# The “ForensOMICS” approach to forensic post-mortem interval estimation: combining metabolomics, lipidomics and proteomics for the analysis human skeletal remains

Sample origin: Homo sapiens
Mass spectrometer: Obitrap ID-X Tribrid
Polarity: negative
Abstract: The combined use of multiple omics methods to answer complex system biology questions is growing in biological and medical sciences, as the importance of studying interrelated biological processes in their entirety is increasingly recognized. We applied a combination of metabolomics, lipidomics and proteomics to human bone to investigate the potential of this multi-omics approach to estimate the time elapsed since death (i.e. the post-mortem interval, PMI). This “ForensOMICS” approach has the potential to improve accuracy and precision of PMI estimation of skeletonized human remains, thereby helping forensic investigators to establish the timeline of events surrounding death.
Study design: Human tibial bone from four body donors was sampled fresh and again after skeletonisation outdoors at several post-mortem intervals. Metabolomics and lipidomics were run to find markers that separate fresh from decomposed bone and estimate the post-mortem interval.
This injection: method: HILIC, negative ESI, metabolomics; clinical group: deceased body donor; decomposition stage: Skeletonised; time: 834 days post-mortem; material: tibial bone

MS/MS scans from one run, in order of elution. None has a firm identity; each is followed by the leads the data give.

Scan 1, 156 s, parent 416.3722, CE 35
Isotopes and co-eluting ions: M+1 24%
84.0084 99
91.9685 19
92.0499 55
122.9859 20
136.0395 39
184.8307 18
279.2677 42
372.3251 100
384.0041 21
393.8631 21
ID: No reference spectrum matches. Formula candidates: C24H50NO4- 0.69. The first would be C24H51NO4 as [M-H]-. Assuming C24H50NO4-: assigned ions: 92.0499 C6H6N-, 84.0084 C3H2NO2-.

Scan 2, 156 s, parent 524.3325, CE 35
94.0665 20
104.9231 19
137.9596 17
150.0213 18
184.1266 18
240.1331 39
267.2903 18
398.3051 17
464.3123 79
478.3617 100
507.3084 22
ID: Tentative composition C25H51NO8P-. This scan alone may not settle the call. (p = 0.70) The spectrum may be mixed.
Peak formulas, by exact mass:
  507.3084 C25H48O8P-
  464.3123 C23H47NO6P-
  398.3051 C19H45NO5P-
  137.9596 CHNO5P-
  94.0665 C6H8N-

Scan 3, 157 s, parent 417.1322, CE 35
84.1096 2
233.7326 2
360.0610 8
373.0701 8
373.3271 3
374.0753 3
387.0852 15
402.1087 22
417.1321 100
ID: Tentative composition C25H21O6-. (p = 0.54) The spectrum may be mixed.
Structure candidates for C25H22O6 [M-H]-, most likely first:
  CC1(C)C=Cc2c(cc3oc4c(c(=O)c3c2O)CC2c3c-4ccc(O)c3OC2(C)C)O1 (in silico): 0.10
  other: 0.90
Peak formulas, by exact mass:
  417.1321 C25H21O6- (precursor)
  387.0852 C23H15O6-
  373.0701 C22H13O6-

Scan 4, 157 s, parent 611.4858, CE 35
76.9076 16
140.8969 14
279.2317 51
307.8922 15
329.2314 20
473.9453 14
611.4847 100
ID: Tentative composition C36H67O7-. This scan alone may not settle the call. (p = 0.74).
Peak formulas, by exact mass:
  611.4847 C36H67O7- (precursor)
  329.2314 C18H33O5-
  279.2317 C18H31O2-

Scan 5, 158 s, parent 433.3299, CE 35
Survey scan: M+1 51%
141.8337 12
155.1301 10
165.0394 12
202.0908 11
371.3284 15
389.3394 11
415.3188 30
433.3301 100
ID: Tentative composition C27H45O4-. This scan alone may not settle the call. (p = 0.77).
Structure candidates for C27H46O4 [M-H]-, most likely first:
  Bile acid, CCC1C(O)C2C3CCC(C(C)CC(C)C(=O)O)C3(C)CCC2C2(C)CCC(O)CC12: 0.11
  3beta,7beta-Dihydroxy-5beta-cholestan-26-oic acid, CC(CCCC(C)C1CCC2C3C(O)CC4CC(O)CCC4(C)C3CCC12C)C(=O)O: 0.07
  3beta,12alpha-Dihydroxy-5beta-cholestan-26-oic acid, CC(CCCC(C)C1CCC2C3CCC4CC(O)CCC4(C)C3CC(O)C12C)C(=O)O: 0.04
  other: 0.78
Peak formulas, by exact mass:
  433.3301 C27H45O4- (precursor)
  415.3188 C27H43O3-
  389.3394 C26H45O2-
  371.3284 C26H43O-

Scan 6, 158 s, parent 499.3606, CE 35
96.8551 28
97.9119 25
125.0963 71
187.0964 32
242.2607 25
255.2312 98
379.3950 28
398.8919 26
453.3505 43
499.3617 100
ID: Tentative composition C28H51O7-. The spectrum may be mixed.
Peak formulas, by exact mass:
  499.3617 C28H51O7- (precursor)
  255.2312 C16H31O2-
  187.0964 C9H15O4-
  125.0963 C8H13O-

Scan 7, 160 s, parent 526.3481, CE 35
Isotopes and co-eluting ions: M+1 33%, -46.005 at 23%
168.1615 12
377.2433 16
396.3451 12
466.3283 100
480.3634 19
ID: Ion formula C25H53NO8P-; adduct and structure open. Likely class: Glycerophospholipids. This scan alone may not settle the call. (p = 0.97).
Peak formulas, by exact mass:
  466.3283 C23H49NO6P-
  396.3451 C24H46NO3-
  377.2433 C19H38O5P-

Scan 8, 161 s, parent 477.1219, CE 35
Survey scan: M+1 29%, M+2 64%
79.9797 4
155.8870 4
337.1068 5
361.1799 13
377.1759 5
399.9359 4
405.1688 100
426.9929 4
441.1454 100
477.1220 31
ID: Tentative composition C25H27Cl2O5-. (p = 0.60).
Peak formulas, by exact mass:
  477.1220 C25H27Cl2O5- (precursor)
  441.1454 C25H26ClO5-
  377.1759 C24H25O4-
  361.1799 C24H25O3-
  337.1068 C20H17O5-

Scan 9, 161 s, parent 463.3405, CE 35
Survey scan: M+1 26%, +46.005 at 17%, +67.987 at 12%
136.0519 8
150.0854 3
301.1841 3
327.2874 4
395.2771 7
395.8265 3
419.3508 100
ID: Tentative composition C28H47O5-. This scan alone may not settle the call. (p = 0.85).
Peak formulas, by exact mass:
  419.3508 C27H47O3-
  395.2771 C23H39O5-
  327.2874 C20H39O3-

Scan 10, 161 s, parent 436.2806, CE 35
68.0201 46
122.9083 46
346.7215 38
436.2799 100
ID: Ion formula C21H43NO6P-; adduct and structure open. This scan alone may not settle the call. Some main peaks are unassigned, so the spectrum may be mixed.

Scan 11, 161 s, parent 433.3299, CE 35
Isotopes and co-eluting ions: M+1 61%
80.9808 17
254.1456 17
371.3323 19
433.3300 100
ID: Tentative composition C27H45O4-. This scan alone may not settle the call.

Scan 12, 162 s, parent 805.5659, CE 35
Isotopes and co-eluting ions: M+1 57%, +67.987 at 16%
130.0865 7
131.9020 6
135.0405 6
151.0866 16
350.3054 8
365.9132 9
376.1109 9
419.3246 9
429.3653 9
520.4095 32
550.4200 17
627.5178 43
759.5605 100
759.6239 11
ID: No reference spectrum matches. No formula scored well. Neutral losses: CH2O2 to 759.5605.

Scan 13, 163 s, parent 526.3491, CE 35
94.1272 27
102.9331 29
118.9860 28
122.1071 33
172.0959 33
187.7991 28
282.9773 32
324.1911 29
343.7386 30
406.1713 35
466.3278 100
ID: Ion formula C25H53NO8P-; adduct and structure open. This scan alone may not settle the call. Some main peaks are unassigned, so the spectrum may be mixed.

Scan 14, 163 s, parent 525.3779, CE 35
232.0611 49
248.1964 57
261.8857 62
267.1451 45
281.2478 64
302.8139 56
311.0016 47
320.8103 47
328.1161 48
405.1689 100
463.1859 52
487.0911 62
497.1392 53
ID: Ion formula C30H53O7-; adduct and structure open. This scan alone may not settle the call. Some main peaks are unassigned, so the spectrum may be mixed.

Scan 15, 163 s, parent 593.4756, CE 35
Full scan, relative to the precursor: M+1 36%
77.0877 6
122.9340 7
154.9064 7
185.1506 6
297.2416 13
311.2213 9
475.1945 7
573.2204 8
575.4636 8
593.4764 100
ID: Tentative composition C36H65O6-. This scan alone may not settle the call.
